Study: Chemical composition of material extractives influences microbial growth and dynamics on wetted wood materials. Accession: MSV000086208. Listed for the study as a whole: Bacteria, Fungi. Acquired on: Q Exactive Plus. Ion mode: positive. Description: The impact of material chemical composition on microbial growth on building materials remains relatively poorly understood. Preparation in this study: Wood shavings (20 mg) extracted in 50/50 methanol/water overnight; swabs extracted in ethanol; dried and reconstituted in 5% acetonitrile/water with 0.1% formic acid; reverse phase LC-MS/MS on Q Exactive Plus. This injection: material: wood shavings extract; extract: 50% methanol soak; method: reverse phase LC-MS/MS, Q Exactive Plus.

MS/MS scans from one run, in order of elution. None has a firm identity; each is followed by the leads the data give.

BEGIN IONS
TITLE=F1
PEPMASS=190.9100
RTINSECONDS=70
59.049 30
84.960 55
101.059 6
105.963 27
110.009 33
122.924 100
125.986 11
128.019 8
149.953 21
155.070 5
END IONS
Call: Reads as inorganic or metal-containing ion.

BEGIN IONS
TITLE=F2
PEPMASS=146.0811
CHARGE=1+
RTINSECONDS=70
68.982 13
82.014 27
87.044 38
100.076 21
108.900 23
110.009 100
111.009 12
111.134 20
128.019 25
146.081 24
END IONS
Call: Best ion formula, uncertain: C6H12NO3+. Much of the strong signal is not assigned to this ion.

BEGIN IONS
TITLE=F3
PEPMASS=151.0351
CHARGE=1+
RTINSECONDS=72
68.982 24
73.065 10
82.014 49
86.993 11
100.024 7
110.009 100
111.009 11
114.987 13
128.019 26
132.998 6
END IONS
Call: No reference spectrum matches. Formula candidates: C3H7N2O5+ 0.08.

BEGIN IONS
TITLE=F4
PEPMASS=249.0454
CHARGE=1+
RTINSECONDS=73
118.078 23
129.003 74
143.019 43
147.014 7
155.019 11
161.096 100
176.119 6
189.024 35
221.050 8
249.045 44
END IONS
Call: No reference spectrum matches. No confident formula. Precursor loses C2H4O2 to 189.024.

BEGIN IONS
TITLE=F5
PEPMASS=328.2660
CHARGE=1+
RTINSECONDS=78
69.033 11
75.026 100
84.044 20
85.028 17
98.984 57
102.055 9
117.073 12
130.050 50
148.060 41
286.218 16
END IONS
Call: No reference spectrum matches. No confident formula. Precursor loses C3H6 to 286.218. Fragments with one fitting formula: 102.055 C4H8NO2+, 85.028 C4H5O2+, 84.044 C4H6NO+, 69.033 C4H5O+. Possible markers: 84.044 (glutamate or glutamine fragment).

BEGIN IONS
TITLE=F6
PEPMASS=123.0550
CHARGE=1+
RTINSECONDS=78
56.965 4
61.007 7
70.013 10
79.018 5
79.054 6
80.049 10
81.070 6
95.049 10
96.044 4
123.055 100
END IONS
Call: The ion is C6H7N2O+.

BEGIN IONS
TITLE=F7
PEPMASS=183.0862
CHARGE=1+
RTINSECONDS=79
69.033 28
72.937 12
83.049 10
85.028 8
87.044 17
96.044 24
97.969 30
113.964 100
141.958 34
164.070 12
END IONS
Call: The ion is C6H15O6+. Much of the strong signal is not assigned to this ion.

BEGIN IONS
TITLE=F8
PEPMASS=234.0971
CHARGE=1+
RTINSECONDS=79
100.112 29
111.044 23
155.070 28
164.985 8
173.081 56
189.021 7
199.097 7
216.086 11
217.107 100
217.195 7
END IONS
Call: The ion is C9H16NO6+.
Possible structures for C9H15NO6 [M+H]+ (probability): CC(O)C(C(=O)O)N1CC(O)CC1C(=O)O (in silico), p=6% | 2-[[(1S)-1-carboxyethyl]amino]hexanedioic acid, CC(NC(CCCC(=O)O)C(=O)O)C(=O)O, p=4% | none of these, p=90%
Fragment ions: 100.112 = C6H14N+ | 111.044 = C6H7O2+ | 155.070 = C8H11O3+ (CH5NO3 lost) | 173.081 = C8H13O4+ (CH3NO2 lost) | 216.086 = C9H14NO5+ (H2O lost)

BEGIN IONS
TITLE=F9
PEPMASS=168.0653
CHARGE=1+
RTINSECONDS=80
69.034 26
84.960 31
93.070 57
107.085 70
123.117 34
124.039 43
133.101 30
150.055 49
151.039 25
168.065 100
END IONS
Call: The ion is C8H10NO3+.

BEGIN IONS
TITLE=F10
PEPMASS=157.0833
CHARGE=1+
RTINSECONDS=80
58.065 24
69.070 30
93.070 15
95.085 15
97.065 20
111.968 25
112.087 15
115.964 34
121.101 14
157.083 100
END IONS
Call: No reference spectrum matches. No confident formula. Fragments with one fitting formula: 112.087 C5H10N3+.

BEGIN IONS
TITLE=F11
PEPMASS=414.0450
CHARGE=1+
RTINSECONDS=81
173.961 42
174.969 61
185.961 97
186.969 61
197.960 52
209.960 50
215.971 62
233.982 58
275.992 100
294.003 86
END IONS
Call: Reads as inorganic or metal-containing ion.

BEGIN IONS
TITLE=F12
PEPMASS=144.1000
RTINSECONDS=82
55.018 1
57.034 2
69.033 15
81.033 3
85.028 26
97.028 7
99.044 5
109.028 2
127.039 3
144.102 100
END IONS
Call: Best ion formula, uncertain: C7H14NO2+.
Fragment ions: 55.018 = C3H3O+ (C4H11NO lost) | 57.034 = C3H5O+ (C4H9NO lost) | 69.033 = C4H5O+ (C3H9NO lost) | 81.033 = C5H5O+ (C2H9NO lost) | 85.028 = C4H5O2+ (C3H9N lost) | 99.044 = C5H7O2+ (C2H7N lost) | 144.102 = precursor

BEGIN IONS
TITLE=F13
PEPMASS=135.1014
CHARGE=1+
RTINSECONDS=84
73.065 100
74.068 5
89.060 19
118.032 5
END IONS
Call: [M+H]+ of C6H14O3, probably 2-(2-Ethoxyethoxy)ethanol, CCOCCOCCO. Likely class: Organooxygen compounds.
Possible structures for C6H14O3 [M+H]+ (probability): 2-(2-Ethoxyethoxy)ethanol, CCOCCOCCO, p=80% | none of these, p=20%
Fragment ions: 73.065 = C4H9O+ (*CCOCC) | 89.060 = C4H9O2+ (C2H6O lost)

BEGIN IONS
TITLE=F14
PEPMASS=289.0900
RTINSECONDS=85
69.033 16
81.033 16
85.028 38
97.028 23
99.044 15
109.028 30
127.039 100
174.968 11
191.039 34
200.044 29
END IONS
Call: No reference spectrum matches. No confident formula. Fragments with one fitting formula: 127.039 C6H7O3+, 109.028 C6H5O2+, 99.044 C5H7O2+, 97.028 C5H5O2+, 85.028 C4H5O2+, 81.033 C5H5O+, 69.033 C4H5O+.

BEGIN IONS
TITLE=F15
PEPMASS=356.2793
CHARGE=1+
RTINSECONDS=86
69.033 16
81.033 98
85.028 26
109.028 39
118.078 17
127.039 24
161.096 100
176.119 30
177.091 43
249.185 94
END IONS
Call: Tentatively 1,4-bis(2-tert-butylperoxypropan-2-yl)benzene, CC(C)(C)OOC(C)(C)c1ccc(C(C)(C)OOC(C)(C)C)cc1 (C20H34O4, [M+NH4]+). This scan alone may not settle the call.
Possible structures for C20H34O4 [M+NH4]+ (probability): 1,4-bis(2-tert-butylperoxypropan-2-yl)benzene, CC(C)(C)OOC(C)(C)c1ccc(C(C)(C)OOC(C)(C)C)cc1, p=51% | none of these, p=49%
Fragment ions: 69.033 = C4H5O+ | 81.033 = C5H5O+ | 85.028 = C4H5O2+ | 109.028 = C6H5O2+ | 118.078 = C9H10+• | 127.039 = C6H7O3+ | 161.096 = C11H13O+ | 176.119 = C12H16O+• | 177.091 = C11H13O2+
